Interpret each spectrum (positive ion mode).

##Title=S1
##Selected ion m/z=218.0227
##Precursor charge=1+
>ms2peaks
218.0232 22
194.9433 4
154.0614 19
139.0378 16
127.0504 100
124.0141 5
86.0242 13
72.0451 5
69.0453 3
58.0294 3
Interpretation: Ranked ion formulas (unconfirmed): C6H8N3O4S+ (score 0.81, explains 91%). The first would be C6H7N3O4S as [M+H]+. If C6H8N3O4S+: assigned ions: 154.0614 C6H8N3O2+, 127.0504 C5H7N2O2+, 124.0141 C4H2N3O2+, 86.0242 C3H4NO2+, 72.0451 C3H6NO+. Elutes at 195 s.

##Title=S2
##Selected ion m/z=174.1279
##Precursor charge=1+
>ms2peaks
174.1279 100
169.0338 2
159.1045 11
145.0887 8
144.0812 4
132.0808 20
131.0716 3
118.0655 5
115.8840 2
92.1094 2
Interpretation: [M+H]+ of C12H15N, probably 2,2,4-Trimethyl-1,2-dihydroquinoline, CC1=CC(C)(C)Nc2ccccc21. Confidence 0.85. Elutes at 278 s.
Assigned peaks: 118.0655 C8H8N+ (C4H8 lost); 132.0808 C9H10N+ (C3H6 lost); 144.0812 C10H10N+ (C2H6 lost); 145.0887 C10H11N+•; 159.1045 C11H13N+•; 174.1279 C12H16N+ precursor
Possible structures for C12H15N [M+H]+ (probability): 2,2,4-Trimethyl-1,2-dihydroquinoline, CC1=CC(C)(C)Nc2ccccc21, p=0.85; none of these, p=0.15

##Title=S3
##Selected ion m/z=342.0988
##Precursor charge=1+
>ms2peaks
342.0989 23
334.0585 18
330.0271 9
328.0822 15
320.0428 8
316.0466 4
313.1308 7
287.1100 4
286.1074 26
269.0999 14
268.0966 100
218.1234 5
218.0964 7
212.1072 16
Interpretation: Reads as metal adduct ion. Confidence 0.51. Elutes at 297 s.

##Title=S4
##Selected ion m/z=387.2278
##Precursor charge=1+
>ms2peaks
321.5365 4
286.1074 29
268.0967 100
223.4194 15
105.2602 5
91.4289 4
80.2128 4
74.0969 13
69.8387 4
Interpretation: Ion formula probably C22H31N2O4+. Much of the strong signal is not assigned to this ion. Elutes at 317 s.

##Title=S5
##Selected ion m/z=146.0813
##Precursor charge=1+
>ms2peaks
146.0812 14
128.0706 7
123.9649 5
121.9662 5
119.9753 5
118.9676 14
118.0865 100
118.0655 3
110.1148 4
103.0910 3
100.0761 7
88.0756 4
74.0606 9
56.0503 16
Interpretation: C6H12NO3+; most likely C6H11NO3 as [M+H]+. No structure assigned. Confidence 0.90. Elutes at 344 s.
Assigned peaks: 56.0503 C3H6N+ (C3H6O3 lost); 74.0606 C3H8NO+ (C3H4O2 lost); 88.0756 C4H10NO+ (C2H2O2 lost); 100.0761 C5H10NO+ (CH2O2 lost); 118.0865 C5H12NO2+ (CO lost); 128.0706 C6H10NO2+ (H2O lost); 146.0812 C6H12NO3+ precursor
Possible structures (probability): 4-(2-hydroxyethyl)morpholin-2-one, O=C1CN(CCO)CCO1 as [M+H]+, p=0.20; Bicine, O=C(O)CN(CCO)CCO as [M+H-H2O]+, p=0.19; 3-(2-hydroxyethylamino)oxolan-2-one, O=C1OCCC1NCCO as [M+H]+, p=0.04; none of these, p=0.57

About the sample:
MS platform: Q Exactive HF
Preparation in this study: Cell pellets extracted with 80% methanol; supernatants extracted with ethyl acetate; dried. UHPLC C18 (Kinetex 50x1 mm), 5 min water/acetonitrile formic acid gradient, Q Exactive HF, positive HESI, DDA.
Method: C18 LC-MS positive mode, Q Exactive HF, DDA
Run type: pooled QC
Project: Botrytis-Bacillus - Interaction
